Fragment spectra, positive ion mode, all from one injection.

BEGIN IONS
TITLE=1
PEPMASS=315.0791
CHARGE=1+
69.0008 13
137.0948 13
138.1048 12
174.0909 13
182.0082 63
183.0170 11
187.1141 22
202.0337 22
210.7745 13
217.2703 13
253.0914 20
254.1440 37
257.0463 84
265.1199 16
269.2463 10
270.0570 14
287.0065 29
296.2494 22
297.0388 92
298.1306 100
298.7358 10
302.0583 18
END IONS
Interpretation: Ion formula C10H16N2NaO8+; adduct and structure open. This ion alone may not settle the call. RT 140 s.

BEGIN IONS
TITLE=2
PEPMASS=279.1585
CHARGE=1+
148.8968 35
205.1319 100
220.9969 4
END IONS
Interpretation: Ion formula C16H23O4+; adduct and structure open. This scan alone may not settle the call. Much of the strong signal is not assigned to this ion. RT 101 s.

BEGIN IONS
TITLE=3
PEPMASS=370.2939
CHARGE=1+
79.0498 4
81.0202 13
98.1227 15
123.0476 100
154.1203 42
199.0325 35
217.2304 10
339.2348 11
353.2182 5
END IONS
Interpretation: Tentative composition C21H40NO4+. Much of the strong signal is not assigned to this ion. RT 186 s.

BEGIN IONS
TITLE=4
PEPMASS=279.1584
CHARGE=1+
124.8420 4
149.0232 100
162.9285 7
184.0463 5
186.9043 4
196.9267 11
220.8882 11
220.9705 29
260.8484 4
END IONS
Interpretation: Likely formula C16H22O4 ([M+H]+, ion C16H23O4+). Class: Benzene and substituted derivatives. This scan alone may not settle the call. RT 30 s.
Peak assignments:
149.0232 C8H5O3+ (loss of C8H18O)
Ranked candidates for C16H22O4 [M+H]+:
Dibutyl phthalate, CCCCOC(=O)c1ccccc1C(=O)OCCCC 0.22
Diisobutyl phthalate, CC(C)COC(=O)c1ccccc1C(=O)OCC(C)C 0.06
Octyl hydrogen phthalate, CCCCCCCCOC(=O)c1ccccc1C(=O)O 0.05
something else 0.67

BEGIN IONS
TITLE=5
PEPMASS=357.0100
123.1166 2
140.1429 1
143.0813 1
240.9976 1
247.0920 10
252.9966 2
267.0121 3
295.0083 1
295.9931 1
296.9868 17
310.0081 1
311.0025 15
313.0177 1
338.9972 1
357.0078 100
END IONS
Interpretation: Low-mass fragments fit 143.0813 C6H11N2O2+, 140.1429 C9H18N+, 123.1166 C9H15+. No formula scored well. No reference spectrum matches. RT 132 s.

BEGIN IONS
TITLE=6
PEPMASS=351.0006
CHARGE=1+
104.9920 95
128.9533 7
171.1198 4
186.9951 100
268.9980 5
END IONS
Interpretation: Reads as salt cluster ion (C8H12O8Na5+). RT 157 s.

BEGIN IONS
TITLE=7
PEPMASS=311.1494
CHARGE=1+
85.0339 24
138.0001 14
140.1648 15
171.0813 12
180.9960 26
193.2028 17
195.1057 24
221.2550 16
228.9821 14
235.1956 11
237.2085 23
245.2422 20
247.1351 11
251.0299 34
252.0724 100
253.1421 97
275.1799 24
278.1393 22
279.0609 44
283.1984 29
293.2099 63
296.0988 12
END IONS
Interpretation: Losses from the precursor: CH2O2 + H2O to 247.1351. No formula scored well. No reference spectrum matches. RT 178 s.

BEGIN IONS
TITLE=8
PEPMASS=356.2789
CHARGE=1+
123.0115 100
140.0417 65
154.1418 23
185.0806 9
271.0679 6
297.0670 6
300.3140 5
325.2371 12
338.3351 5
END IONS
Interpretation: Tentative composition C20H38NO4+. This scan alone may not settle the call. Much of the strong signal is not assigned to this ion. RT 88 s.

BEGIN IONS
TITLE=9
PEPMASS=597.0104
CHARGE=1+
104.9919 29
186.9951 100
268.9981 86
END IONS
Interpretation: Reads as salt cluster ion (C14H21O14Na8+). RT 160 s.

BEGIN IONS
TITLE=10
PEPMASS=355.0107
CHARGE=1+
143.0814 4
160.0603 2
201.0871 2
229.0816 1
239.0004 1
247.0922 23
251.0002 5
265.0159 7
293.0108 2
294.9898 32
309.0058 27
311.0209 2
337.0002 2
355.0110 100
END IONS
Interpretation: Losses from the precursor: CH2O2 to 309.0058, C2H4O2 to 294.9898. Low-mass fragments fit 143.0814 C6H11N2O2+. No formula scored well. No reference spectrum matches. RT 129 s.

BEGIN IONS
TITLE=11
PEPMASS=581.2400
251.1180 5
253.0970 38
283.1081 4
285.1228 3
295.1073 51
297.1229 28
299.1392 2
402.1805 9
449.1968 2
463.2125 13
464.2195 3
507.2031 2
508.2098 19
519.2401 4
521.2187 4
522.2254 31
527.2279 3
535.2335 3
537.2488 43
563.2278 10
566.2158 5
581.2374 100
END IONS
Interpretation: Likely formula C33H32N4O6 ([M+H]+, ion C33H33N4O6+). Class: Tetrapyrroles and derivatives. RT 147 s.
Peak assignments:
251.1180 C16H15N2O+
253.0970 C15H13N2O2+
283.1081 C16H15N2O3+
285.1228 C16H17N2O3+
295.1073 C17H15N2O3+
297.1229 C17H17N2O3+
299.1392 C17H19N2O3+
402.1805 C24H24N3O3+ (loss of C9H9NO3)
449.1968 C28H25N4O2+ (loss of C5H8O4)
507.2031 C30H27N4O4+ (loss of C3H6O2)
508.2098 C32H30NO5+ (loss of CH3N3O)
519.2401 C32H31N4O3+ (loss of CH2O3)
521.2187 C31H29N4O4+ (loss of C2H4O2)
527.2279 C30H31N4O5+ (loss of C3H2O)
535.2335 C32H31N4O4+ (loss of CH2O2)
537.2488 C32H33N4O4+ (loss of CO2)
563.2278 C33H31N4O5+ (loss of H2O)
581.2374 C33H33N4O6+ precursor

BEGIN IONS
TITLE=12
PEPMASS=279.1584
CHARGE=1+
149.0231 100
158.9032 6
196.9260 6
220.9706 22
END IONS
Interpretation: Likely formula C16H22O4 ([M+H]+, ion C16H23O4+). RT 76 s.
Peak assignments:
149.0231 C8H5O3+ (loss of C8H18O)
Ranked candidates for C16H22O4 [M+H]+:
Dibutyl phthalate, CCCCOC(=O)c1ccccc1C(=O)OCCCC 0.30
Diisobutyl phthalate, CC(C)COC(=O)c1ccccc1C(=O)OCC(C)C 0.11
MEHP, CCCCC(CC)COC(=O)c1ccccc1C(=O)O 0.08
Octyl hydrogen phthalate, CCCCCCCCOC(=O)c1ccccc1C(=O)O 0.05
something else 0.46

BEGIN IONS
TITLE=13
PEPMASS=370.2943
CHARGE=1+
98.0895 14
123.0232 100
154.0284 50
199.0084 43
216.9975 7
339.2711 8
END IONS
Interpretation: Tentative composition C21H40NO4+. This scan alone may not settle the call. RT 99 s.

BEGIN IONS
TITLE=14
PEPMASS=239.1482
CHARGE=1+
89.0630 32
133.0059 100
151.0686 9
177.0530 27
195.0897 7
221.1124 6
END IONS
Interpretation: Ion formula C10H23O6+; adduct and structure open. This scan alone may not settle the call. Much of the strong signal is not assigned to this ion. RT 146 s.

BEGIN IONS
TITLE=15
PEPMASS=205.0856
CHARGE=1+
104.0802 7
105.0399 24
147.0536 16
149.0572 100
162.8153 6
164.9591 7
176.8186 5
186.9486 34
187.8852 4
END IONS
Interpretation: Tentative composition C12H13O3+. This scan alone may not settle the call. Much of the strong signal is not assigned to this ion. RT 109 s.

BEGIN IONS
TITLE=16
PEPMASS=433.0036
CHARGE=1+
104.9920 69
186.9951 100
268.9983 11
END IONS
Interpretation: Reads as salt cluster ion (C10H15O10Na6+). RT 157 s.

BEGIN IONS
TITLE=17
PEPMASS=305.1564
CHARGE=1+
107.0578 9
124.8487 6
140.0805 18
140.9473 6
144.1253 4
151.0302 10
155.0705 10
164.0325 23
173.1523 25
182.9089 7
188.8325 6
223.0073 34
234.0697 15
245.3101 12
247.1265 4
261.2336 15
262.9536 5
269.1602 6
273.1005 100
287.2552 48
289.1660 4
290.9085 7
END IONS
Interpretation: Ion formula C12H26NaO7+; adduct and structure open. This ion alone may not settle the call. Much of the strong signal is not assigned to this ion. RT 155 s.

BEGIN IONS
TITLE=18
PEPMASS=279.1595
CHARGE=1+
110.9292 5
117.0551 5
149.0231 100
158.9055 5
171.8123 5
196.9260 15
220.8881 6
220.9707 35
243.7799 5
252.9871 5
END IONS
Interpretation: Likely formula C16H22O4 ([M+H]+, ion C16H23O4+). Class: Benzene and substituted derivatives. RT 5 s.
Peak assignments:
117.0551 C5H9O3+ (loss of C11H14O)
149.0231 C8H5O3+ (loss of C8H18O)
Ranked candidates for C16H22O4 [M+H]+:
Dibutyl phthalate, CCCCOC(=O)c1ccccc1C(=O)OCCCC 0.30
Diisobutyl phthalate, CC(C)COC(=O)c1ccccc1C(=O)OCC(C)C 0.11
MEHP, CCCCC(CC)COC(=O)c1ccccc1C(=O)O 0.08
Octyl hydrogen phthalate, CCCCCCCCOC(=O)c1ccccc1C(=O)O 0.05
something else 0.46

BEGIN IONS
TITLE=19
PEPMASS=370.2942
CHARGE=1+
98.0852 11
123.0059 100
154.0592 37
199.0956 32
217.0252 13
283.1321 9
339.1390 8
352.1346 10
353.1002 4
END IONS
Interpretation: Tentative composition C21H40NO4+. Much of the strong signal is not assigned to this ion. RT 142 s.

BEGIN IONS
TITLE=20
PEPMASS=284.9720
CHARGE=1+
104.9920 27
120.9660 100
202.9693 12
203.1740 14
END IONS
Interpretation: Reads as inorganic or metal-containing ion. RT 161 s.

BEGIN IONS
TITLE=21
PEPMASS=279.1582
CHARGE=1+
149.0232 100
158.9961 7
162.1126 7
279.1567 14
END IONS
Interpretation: Likely formula C16H22O4 ([M+H]+, ion C16H23O4+). Class: Benzene and substituted derivatives. RT 148 s.
Peak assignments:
149.0232 C8H5O3+ (loss of C8H18O)
279.1567 C16H23O4+ precursor
Ranked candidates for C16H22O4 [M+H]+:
Dibutyl phthalate, CCCCOC(=O)c1ccccc1C(=O)OCCCC 0.27
Octyl hydrogen phthalate, CCCCCCCCOC(=O)c1ccccc1C(=O)O 0.07
Diisobutyl phthalate, CC(C)COC(=O)c1ccccc1C(=O)OCC(C)C 0.07
something else 0.59

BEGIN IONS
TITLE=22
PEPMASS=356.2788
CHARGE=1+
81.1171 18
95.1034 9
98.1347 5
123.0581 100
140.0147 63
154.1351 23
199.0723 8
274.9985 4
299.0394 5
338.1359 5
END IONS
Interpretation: Tentative composition C20H38NO4+. This scan alone may not settle the call. Much of the strong signal is not assigned to this ion. RT 41 s.

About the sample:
Sample origin: Homo sapiens
Acquired on: LTQ Velos ETD
Study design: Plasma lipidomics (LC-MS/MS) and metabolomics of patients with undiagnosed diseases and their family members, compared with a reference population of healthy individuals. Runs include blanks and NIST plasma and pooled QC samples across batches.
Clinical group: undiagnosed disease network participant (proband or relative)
Material: blood plasma
Method: LC-MS/MS lipidomics, positive mode
Data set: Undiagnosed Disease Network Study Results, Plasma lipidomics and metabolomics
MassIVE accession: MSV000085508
